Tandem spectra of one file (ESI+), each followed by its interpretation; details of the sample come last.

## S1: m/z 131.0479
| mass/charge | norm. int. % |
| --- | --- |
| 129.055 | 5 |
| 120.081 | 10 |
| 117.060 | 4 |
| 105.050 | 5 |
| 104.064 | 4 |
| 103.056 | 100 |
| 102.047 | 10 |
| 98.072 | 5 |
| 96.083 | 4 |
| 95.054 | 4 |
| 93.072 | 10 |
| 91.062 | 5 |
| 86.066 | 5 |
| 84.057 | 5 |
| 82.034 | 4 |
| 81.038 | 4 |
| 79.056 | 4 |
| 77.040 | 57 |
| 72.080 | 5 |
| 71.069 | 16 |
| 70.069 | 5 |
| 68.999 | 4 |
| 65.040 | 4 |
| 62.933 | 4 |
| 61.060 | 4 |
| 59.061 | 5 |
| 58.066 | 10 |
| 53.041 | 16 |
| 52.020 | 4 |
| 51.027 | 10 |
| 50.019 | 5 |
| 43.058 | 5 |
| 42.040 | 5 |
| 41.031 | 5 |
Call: Small ions: 77.040 C6H5+. Formula: undetermined. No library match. Retention time: 238 s.

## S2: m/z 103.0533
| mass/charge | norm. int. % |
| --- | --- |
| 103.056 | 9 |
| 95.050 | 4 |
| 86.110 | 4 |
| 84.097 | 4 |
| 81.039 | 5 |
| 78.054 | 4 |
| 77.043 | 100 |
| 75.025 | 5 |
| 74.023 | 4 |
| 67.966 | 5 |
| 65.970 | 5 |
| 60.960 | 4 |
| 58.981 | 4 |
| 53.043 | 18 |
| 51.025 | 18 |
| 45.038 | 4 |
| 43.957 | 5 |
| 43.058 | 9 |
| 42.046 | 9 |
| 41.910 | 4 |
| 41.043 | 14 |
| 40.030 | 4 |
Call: Ion formula probably C8H7+. May be an in-source fragment. Much of the strong signal is not assigned to this ion. Retention time: 239 s.

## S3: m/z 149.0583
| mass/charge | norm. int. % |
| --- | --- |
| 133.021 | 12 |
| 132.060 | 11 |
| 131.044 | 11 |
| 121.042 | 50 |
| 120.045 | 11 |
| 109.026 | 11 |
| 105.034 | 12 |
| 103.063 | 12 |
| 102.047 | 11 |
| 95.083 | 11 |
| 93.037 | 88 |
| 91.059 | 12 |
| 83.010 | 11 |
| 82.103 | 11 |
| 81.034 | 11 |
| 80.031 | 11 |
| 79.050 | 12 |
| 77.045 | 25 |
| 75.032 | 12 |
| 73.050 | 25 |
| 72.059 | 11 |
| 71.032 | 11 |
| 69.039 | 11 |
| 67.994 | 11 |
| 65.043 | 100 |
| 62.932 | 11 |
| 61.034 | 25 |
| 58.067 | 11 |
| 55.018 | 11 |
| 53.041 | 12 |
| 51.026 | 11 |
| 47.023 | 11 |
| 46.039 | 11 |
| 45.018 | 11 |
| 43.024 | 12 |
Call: Small ions: 55.018 C3H3O+. Formula: undetermined. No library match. Retention time: 239 s.

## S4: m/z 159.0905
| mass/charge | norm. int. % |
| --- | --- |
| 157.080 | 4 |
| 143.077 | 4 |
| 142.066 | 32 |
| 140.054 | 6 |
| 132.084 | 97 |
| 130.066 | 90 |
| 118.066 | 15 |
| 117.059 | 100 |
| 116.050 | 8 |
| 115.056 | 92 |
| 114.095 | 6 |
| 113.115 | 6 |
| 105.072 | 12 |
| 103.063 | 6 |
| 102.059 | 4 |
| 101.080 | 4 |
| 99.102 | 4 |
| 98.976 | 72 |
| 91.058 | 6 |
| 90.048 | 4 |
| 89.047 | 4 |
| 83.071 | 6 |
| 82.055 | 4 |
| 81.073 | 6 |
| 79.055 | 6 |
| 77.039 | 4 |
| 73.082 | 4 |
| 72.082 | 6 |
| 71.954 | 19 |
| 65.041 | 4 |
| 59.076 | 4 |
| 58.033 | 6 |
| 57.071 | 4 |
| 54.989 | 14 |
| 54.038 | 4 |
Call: Mass differences fit NH3 to 142.066. Ion formula probably C10H11N2+. The call may need more than this one scan. (p = 0.74). Retention time: 240 s.
Structure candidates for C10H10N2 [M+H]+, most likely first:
  Nicotyrine, Cn1cccc1-c1cccnc1: 0.07
  1,5-Naphthalenediamine, Nc1cccc2c(N)cccc12: 0.04
  2-methyl-8-quinolinamine, Cc1ccc2cccc(N)c2n1: 0.03
  none of these: 0.86

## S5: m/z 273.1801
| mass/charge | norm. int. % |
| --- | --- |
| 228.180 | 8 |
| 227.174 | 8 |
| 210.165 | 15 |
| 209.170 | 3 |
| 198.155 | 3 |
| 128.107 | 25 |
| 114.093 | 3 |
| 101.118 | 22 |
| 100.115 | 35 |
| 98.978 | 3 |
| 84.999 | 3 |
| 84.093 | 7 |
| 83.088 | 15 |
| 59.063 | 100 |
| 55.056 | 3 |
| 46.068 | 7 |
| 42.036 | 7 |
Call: Ion formula probably C13H25N2O4+. The call may need more than this one scan. Much of the strong signal is not assigned to this ion. Retention time: 240 s.

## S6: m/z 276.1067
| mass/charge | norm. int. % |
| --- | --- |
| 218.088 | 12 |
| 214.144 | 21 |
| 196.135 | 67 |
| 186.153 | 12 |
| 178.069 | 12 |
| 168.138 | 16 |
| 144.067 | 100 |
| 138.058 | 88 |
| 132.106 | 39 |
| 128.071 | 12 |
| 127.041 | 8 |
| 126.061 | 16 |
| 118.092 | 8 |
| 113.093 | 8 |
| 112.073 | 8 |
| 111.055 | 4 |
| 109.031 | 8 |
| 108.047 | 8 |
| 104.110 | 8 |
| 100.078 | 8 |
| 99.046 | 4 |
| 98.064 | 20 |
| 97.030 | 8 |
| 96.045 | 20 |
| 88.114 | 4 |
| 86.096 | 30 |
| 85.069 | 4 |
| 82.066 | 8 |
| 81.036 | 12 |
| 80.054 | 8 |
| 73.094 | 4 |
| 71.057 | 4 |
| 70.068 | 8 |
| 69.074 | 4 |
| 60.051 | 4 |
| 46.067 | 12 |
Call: Mass differences fit C5H8O4 to 144.067, C6H12O6 to 96.045. Assigned ions: 144.067 C6H10NO3+, 138.058 C7H8NO2+, 128.071 C6H10NO2+, 96.045 C5H6NO+, 86.096 C5H12N+, 46.067 C2H8N+. Ion formula probably C11H18NO7+. (p = 0.86). Retention time: 241 s.
Structure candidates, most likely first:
  N-Acetylmuramic Acid, CC(=O)NC1C(O)OC(CO)C(O)C1OC(C)C(=O)O as [M+H-H2O]+: 0.30
  (5-acetamido-3,4,6-trihydroxyoxan-2-yl)methyl prop-2-enoate, C=CC(=O)OCC1OC(O)C(NC(C)=O)C(O)C1O as [M+H]+: 0.11
  2-Acetamido-4-O-(1-carboxyethyl)-2-deoxyglucose, CC(=O)NC1C(O)OC(CO)C(OC(C)C(=O)O)C1O as [M+H-H2O]+: 0.04
  none of these: 0.55

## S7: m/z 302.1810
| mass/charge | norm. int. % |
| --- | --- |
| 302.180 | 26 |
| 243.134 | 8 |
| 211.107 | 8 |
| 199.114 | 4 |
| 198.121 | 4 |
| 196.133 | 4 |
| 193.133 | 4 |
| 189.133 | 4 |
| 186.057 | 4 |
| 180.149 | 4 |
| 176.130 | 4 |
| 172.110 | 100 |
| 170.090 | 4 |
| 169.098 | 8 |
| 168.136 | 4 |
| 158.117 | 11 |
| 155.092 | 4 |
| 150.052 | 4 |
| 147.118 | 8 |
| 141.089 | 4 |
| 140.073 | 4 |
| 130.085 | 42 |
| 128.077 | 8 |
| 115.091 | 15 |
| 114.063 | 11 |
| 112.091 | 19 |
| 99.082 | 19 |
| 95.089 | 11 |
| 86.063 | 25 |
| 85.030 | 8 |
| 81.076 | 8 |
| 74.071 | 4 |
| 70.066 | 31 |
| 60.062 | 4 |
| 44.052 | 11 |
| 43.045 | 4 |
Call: Small ions: 99.082 C6H11O+, 85.030 C4H5O2+, 70.066 C4H8N+. Commonly read as 70.066 (proline immonium), though other structures fit. Formula: undetermined. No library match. Retention time: 241 s.

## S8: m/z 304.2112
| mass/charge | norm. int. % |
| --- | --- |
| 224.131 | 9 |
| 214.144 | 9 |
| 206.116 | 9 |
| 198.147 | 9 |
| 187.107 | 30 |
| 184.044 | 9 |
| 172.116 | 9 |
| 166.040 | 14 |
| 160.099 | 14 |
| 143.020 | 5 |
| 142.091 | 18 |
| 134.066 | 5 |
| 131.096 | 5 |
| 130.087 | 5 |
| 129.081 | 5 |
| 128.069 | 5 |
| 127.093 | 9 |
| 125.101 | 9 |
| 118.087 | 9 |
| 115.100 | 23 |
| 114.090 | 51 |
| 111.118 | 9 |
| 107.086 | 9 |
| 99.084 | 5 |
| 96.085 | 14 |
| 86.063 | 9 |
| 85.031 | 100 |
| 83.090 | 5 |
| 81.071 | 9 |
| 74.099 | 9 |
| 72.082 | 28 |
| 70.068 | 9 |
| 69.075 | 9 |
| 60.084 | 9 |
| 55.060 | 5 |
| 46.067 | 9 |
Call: Ion formula probably C15H30NO5+. The call may need more than this one scan. Much of the strong signal is not assigned to this ion. Retention time: 241 s.

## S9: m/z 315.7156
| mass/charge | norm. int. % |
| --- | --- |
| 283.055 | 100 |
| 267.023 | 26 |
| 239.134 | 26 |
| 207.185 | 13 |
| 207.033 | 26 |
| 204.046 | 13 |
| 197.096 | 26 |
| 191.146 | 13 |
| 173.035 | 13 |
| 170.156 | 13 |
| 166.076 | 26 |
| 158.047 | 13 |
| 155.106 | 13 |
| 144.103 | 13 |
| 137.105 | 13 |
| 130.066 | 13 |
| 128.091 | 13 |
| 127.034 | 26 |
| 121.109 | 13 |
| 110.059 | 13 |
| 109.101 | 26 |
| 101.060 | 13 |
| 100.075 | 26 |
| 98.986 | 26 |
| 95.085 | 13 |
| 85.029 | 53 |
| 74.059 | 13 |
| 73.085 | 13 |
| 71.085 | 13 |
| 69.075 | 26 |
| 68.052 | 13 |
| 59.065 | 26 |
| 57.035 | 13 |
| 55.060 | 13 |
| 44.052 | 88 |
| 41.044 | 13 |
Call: Small ions: 71.085 C5H11+, 57.035 C3H5O+. Formula: undetermined. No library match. The spectrum may be mixed. Retention time: 241 s.

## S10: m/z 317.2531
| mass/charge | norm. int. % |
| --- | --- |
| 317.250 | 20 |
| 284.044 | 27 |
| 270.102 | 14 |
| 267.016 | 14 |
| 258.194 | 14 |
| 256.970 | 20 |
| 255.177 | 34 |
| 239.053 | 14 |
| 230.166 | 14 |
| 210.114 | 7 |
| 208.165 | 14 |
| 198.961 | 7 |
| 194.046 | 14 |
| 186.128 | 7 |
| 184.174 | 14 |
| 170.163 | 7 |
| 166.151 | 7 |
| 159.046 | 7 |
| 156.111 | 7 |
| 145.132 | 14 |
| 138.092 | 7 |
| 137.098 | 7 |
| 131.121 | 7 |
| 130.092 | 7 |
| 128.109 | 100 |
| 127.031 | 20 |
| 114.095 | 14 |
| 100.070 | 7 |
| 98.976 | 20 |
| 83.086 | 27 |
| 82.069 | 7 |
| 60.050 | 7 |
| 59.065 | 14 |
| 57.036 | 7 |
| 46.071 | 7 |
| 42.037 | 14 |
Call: Small ions: 83.086 C6H11+. Formula: undetermined. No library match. Retention time: 241 s.

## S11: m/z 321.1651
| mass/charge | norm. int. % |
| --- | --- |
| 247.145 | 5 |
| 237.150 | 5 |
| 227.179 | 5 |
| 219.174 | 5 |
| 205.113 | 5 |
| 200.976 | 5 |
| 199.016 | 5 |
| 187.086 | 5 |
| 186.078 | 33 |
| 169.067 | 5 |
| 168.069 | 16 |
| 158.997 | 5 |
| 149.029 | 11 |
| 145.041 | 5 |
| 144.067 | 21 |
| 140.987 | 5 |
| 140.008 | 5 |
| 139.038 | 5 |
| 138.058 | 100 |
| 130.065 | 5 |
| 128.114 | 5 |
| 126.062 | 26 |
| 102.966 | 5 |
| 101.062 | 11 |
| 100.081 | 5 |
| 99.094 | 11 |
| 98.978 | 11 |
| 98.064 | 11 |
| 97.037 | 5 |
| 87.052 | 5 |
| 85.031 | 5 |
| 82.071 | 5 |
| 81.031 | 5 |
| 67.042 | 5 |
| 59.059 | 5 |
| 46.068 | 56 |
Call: The ion is C16H26NaO5+. This ion alone may not settle the call. Much of the strong signal is not assigned to this ion. Retention time: 241 s.

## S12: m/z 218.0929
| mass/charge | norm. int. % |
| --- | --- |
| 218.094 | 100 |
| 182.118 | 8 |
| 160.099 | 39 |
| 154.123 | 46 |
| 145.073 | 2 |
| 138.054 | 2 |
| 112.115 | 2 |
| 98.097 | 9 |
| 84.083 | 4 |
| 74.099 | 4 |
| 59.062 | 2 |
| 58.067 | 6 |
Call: Mass differences fit HCl to 182.118. Small ions: 98.097 C6H12N+, 84.083 C5H10N+, 58.067 C3H8N+. Formula candidates: C9H17NO3P+ (60% of fragment height). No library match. Retention time: 242 s.

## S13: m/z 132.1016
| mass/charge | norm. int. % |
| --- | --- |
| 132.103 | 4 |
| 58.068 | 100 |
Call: The ion is C6H14NO2+. Much of the strong signal is not assigned to this ion. Retention time: 242 s.

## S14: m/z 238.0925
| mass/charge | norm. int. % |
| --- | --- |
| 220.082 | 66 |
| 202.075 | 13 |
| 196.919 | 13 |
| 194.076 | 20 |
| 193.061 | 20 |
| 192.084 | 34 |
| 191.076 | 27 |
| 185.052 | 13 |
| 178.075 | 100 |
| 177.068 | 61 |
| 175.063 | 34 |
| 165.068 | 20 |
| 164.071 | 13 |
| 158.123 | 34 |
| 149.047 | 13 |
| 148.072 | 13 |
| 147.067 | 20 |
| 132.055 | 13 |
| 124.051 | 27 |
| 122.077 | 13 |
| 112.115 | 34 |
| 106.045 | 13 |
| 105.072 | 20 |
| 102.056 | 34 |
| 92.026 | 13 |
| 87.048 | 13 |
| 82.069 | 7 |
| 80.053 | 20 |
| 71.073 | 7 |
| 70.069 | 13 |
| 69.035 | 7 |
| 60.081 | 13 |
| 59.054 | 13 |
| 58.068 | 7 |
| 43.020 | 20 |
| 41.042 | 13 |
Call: Mass differences fit 2 H2O to 202.075, C2H4O2 to 178.075. The ion is C9H12N5O3+. Retention time: 242 s.

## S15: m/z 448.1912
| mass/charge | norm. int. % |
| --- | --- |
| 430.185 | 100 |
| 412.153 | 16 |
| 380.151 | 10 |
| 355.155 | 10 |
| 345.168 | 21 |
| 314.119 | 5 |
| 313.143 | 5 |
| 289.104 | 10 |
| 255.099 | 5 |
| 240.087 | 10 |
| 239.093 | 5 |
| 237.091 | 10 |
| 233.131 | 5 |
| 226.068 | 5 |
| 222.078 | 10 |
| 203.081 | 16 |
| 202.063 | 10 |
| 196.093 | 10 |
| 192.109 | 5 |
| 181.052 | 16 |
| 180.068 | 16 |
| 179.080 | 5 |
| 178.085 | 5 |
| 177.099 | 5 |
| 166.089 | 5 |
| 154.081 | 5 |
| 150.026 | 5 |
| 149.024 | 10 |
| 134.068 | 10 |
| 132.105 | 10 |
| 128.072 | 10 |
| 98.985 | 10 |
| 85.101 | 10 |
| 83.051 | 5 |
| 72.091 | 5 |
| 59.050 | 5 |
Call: Mass differences fit H2O to 430.185. Small ions: 85.101 C6H13+, 83.051 C5H7O+, 59.050 C3H7O+. Formula candidates: C18H30N3O10+ (87% of fragment height). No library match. Retention time: 242 s.

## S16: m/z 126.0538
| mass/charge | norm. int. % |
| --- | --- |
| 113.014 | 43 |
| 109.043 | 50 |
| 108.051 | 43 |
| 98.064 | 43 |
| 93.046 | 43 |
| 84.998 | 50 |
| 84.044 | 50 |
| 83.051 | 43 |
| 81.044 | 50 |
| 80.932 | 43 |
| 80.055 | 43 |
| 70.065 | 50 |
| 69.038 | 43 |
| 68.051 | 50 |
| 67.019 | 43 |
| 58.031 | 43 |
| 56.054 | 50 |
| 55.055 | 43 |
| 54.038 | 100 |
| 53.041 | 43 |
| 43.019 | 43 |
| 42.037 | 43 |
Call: Mass differences fit C2H2O to 84.044. Ion formula probably C6H8NO2+. May be an in-source fragment. Much of the strong signal is not assigned to this ion. Retention time: 243 s.

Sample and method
Sample origin: Haliotis discus hannai
Mass spectrometer: ABI Sciex 5600 TripleTOF
Acclimation: 30 °C for 62 days
Method: positive ion mode, HILIC
Treatment: 31 °C acute heat for 3 hours
Material: hepatopancreas
Run details: heat exposure: group H exposure to 31°C for 3hours; chromatography: HILIC; Acquity UPLC BEH Amide (100 x 2.1mm, 1.7µm)
Project: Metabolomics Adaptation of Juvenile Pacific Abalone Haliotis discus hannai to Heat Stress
